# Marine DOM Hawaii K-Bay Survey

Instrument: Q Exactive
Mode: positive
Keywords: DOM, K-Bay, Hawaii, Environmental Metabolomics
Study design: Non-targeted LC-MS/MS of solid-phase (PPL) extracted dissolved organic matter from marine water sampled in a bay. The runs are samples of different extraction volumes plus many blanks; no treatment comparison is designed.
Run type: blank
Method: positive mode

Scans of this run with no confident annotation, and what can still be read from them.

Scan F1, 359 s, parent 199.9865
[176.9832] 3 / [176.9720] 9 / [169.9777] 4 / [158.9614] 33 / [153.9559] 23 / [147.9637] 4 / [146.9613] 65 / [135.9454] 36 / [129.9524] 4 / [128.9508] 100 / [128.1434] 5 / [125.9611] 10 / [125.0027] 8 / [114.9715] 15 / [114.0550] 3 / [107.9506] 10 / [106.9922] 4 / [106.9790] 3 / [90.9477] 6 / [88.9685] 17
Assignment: Likely inorganic or metal-containing ion. (p = 0.80)

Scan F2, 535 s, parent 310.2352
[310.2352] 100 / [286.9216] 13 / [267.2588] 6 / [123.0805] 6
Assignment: Tentative composition C16H33NNaO3+. This scan alone may not settle the call.

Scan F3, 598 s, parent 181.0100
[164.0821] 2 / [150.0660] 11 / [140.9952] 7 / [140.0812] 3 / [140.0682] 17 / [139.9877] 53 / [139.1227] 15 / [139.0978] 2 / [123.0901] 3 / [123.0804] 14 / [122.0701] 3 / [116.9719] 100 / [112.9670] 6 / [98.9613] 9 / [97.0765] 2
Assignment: Unknown.
